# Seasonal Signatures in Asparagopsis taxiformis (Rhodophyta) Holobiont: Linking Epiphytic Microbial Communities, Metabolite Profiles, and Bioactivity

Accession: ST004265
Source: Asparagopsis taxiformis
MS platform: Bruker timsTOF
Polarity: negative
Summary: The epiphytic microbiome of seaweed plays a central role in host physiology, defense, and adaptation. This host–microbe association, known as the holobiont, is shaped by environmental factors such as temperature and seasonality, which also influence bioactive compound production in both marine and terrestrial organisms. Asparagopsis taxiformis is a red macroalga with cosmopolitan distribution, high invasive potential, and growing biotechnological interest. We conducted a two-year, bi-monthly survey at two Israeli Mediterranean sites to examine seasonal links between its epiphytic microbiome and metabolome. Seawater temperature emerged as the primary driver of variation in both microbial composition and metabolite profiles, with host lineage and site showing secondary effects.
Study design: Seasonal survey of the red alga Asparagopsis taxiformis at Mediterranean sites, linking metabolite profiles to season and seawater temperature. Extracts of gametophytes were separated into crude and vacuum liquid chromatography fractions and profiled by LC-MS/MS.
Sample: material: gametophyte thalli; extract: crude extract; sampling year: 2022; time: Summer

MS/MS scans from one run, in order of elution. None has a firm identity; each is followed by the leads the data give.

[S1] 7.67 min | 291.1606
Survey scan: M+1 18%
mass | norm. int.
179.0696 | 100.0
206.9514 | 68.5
Composition C17H23O4-; not identified further. A better scan would help confirm this.

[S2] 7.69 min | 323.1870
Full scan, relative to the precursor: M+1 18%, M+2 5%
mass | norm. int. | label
149.0990 | 12.0 | 
152.0850 | 17.2 | C9H12O2-•
158.9322 | 11.2 | 
190.1014 | 10.6 | 
208.1475 | 26.1 | C13H20O2-•
209.0445 | 19.8 | 
209.1538 | 18.6 | C13H21O2-
247.1685 | 34.4 | 
266.1161 | 100.0 | C14H18O5-•
291.1626 | 31.0 | 
323.1870 | 35.0 | C18H27O5- precursor
Composition C18H27O5-; not identified further. A better scan would help confirm this.

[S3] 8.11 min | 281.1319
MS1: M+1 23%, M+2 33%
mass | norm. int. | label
217.1606 | 58.6 | C15H21O- (loss of CHClO)
235.1693 | 32.9 | 
245.1552 | 100.0 | C16H21O2- (loss of HCl)
246.1598 | 22.4 | 
281.1315 | 65.2 | C16H22ClO2- precursor
Tentative composition C16H22ClO2-.
Structure candidates for C16H23ClO2 [M-H]-, most likely first: 2-(3,5-ditert-butyl-4-hydroxyphenyl)acetyl chloride, CC(C)(C)c1cc(CC(=O)Cl)cc(C(C)(C)C)c1O: 21% | 2-chloro-1-(3,5-ditert-butyl-4-hydroxyphenyl)ethanone, CC(C)(C)c1cc(C(=O)CCl)cc(C(C)(C)C)c1O: 5% | something else: 74%
